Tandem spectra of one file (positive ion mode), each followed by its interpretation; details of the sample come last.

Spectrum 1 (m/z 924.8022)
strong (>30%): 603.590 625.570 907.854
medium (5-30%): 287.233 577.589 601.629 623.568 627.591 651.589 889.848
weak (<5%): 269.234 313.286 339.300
Ion formula C59H106NO6+; adduct and structure open. A better scan would help confirm this. RT = 27.6 min

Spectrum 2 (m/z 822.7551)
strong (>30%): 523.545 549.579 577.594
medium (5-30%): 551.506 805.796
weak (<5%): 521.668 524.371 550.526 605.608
Ion formula C51H100NO6+; adduct and structure open. Class: Glycerolipids. A better scan would help confirm this. Confidence 0.98. RT = 27.6 min.
Peaks: 523.545 C35H71O2+ | 551.506 C35H67O4+ | 577.594 C39H77O2+

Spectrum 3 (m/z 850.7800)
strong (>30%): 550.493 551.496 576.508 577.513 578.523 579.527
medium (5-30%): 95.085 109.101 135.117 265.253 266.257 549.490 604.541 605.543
Best ion formula, uncertain: C53H102NO6+. The selected precursor is its M+2 isotope peak. RT = 27.7 min

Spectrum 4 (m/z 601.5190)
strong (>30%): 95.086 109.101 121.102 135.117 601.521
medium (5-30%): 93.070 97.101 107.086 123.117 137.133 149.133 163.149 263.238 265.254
Best ion formula, uncertain: C39H69O4+. Confidence 0.85. RT = 27.7 min.
Peaks: 93.070 C7H9+ | 95.086 C7H11+ | 97.101 C7H13+ | 107.086 C8H11+ | 109.101 C8H13+ | 121.102 C9H13+ | 123.117 C9H15+ | 135.117 C10H15+ | 137.133 C10H17+ | 149.133 C11H17+ | 163.149 C12H19+ | 263.238 C18H31O+ | 265.254 C18H33O+ | 601.521 C39H69O4+ (precursor)

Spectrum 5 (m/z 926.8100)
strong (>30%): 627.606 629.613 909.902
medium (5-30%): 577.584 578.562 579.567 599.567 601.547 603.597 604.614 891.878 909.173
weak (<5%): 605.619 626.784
Ion formula C59H106NO6+; adduct and structure open. Class: Glycerolipids. The selected precursor is its M+2 isotope peak. Confidence 0.95. RT = 27.8 min

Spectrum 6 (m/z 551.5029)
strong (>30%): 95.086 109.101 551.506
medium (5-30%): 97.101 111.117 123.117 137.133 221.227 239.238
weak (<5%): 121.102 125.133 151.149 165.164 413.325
Ion formula C35H67O4+; adduct and structure open. Class: Glycerolipids. Confidence 1.00. RT = 27.8 min.
Peaks: 95.086 C7H11+ | 97.101 C7H13+ | 109.101 C8H13+ | 111.117 C8H15+ | 121.102 C9H13+ | 123.117 C9H15+ | 125.133 C9H17+ | 137.133 C10H17+ | 151.149 C11H19+ | 165.164 C12H21+ | 221.227 C16H29+ | 239.238 C16H31O+ | 551.506 C35H67O4+ (precursor)

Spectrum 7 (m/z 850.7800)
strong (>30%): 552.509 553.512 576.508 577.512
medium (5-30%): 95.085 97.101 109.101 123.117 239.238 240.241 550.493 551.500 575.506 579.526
Ion formula C53H102NO6+; adduct and structure open. The selected precursor is its M+2 isotope peak. RT = 27.8 min

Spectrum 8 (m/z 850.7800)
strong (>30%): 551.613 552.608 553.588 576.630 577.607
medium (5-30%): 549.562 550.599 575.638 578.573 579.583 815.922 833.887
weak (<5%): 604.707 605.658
Best ion formula, uncertain: C53H102NO6+. The selected precursor is its M+2 isotope peak. RT = 27.8 min

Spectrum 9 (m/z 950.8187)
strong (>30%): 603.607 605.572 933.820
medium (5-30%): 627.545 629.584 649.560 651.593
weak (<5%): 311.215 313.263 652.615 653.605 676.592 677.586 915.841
Best ion formula, uncertain: C61H108NO6+. Class: Glycerolipids. Confidence 0.90. RT = 27.9 min.
Peaks: 603.607 C41H79O2+ | 649.560 C44H73O3+ | 651.593 C41H79O5+ | 676.592 C42H78NO5+ | 677.586 C46H77O3+ | 933.820 C61H107NO5+•

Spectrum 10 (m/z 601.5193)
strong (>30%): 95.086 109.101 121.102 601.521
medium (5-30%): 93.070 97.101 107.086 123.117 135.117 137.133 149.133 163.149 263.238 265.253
Best ion formula, uncertain: C39H69O4+. Confidence 0.85. RT = 27.9 min.
Peaks: 93.070 C7H9+ | 95.086 C7H11+ | 97.101 C7H13+ | 107.086 C8H11+ | 109.101 C8H13+ | 121.102 C9H13+ | 123.117 C9H15+ | 135.117 C10H15+ | 137.133 C10H17+ | 149.133 C11H17+ | 163.149 C12H19+ | 263.238 C18H31O+ | 265.253 C18H33O+ | 601.521 C39H69O4+ (precursor)

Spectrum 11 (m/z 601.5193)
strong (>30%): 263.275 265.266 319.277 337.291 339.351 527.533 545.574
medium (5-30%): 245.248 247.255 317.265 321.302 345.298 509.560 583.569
Best ion formula, uncertain: C39H69O4+. RT = 27.9 min

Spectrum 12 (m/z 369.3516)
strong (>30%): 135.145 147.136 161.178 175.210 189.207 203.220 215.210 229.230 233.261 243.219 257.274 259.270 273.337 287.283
Ion formula C27H45+; adduct and structure open. A better scan would help confirm this. Much of the strong signal is not assigned to this ion. RT = 27.9 min

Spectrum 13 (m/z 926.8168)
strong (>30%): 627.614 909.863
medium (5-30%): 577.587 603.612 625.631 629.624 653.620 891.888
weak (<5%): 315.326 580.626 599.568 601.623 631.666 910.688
Ion formula C59H108NO6+; adduct and structure open. A better scan would help confirm this. Much of the strong signal is not assigned to this ion. RT = 27.9 min

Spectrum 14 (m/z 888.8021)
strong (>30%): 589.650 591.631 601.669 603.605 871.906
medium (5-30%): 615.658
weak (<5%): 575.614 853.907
Best ion formula, uncertain: C56H106NO6+. A better scan would help confirm this. RT = 27.9 min

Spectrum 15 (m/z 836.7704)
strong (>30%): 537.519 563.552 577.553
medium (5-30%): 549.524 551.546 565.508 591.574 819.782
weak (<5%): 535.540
Best ion formula, uncertain: C52H102NO6+. RT = 28.0 min

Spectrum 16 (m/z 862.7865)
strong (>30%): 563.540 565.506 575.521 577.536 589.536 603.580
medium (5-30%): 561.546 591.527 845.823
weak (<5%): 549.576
Best ion formula, uncertain: C54H104NO6+. RT = 28.0 min

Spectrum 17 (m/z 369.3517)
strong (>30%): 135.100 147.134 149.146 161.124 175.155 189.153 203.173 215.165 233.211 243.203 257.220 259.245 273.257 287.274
Best ion formula, uncertain: C27H45+. A better scan would help confirm this. Much of the strong signal is not assigned to this ion. RT = 28.1 min

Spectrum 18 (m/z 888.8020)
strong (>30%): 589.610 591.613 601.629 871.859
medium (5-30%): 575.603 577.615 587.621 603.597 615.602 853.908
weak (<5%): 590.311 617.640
Best ion formula, uncertain: C56H106NO6+. RT = 28.1 min

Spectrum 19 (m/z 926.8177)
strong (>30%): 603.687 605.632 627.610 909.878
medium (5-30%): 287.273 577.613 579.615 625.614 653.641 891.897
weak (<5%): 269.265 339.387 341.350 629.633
Best ion formula, uncertain: C59H108NO6+. RT = 28.1 min

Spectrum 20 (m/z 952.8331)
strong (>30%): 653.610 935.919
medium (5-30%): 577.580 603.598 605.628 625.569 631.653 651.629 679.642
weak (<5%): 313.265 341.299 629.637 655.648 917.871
Best ion formula, uncertain: C61H110NO6+. RT = 28.1 min

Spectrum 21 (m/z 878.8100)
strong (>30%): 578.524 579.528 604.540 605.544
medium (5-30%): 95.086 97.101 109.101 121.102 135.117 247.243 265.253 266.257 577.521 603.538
Best ion formula, uncertain: C55H106NO6+. The selected precursor is its M+2 isotope peak. RT = 28.1 min

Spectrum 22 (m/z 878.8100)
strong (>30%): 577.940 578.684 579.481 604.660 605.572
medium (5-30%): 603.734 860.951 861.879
Best ion formula, uncertain: C55H106NO6+. The selected precursor is its M+2 isotope peak. RT = 28.1 min

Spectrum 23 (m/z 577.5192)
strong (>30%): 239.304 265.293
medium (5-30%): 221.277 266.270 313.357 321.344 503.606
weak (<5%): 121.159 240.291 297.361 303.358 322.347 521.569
Ion formula C37H69O4+; adduct and structure open. A better scan would help confirm this. RT = 28.1 min

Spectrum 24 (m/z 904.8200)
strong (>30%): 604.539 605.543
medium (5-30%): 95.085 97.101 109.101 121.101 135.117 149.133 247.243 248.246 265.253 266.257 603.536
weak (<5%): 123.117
Best ion formula, uncertain: C57H108NO6+. The selected precursor is its M+2 isotope peak. RT = 28.2 min

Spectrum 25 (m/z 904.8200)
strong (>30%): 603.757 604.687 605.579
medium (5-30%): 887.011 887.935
Best ion formula, uncertain: C57H108NO6+. The selected precursor is its M+2 isotope peak. RT = 28.2 min

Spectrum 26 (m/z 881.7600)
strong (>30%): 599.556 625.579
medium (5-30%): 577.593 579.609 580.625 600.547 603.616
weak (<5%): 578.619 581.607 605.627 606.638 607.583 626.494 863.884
Ion formula C55H102NaO6+; adduct and structure open. A better scan would help confirm this. RT = 28.2 min

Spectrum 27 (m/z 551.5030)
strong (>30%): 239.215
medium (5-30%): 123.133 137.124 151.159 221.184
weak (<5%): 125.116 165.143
Ion formula C35H67O4+; adduct and structure open. A better scan would help confirm this. RT = 28.2 min

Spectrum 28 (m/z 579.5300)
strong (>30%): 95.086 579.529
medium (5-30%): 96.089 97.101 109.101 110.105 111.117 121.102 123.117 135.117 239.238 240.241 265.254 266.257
Low-mass fragments fit 135.117 C10H15+, 123.117 C9H15+, 121.102 C9H13+, 111.117 C8H15+, 109.101 C8H13+, 97.101 C7H13+, 95.086 C7H11+. Formula: undetermined. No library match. RT = 28.2 min

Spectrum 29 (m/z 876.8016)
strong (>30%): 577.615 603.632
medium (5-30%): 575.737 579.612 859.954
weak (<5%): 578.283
Best ion formula, uncertain: C55H106NO6+. A better scan would help confirm this. Confidence 0.78. RT = 28.3 min.
Peaks: 579.612 C39H79O2+

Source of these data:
Mass spectrometer: LTQ Velos ETD
Study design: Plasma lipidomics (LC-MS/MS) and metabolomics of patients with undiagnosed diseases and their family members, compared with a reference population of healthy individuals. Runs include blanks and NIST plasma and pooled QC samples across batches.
Run type: pooled QC
Method: LC-MS/MS lipidomics, positive mode
Title: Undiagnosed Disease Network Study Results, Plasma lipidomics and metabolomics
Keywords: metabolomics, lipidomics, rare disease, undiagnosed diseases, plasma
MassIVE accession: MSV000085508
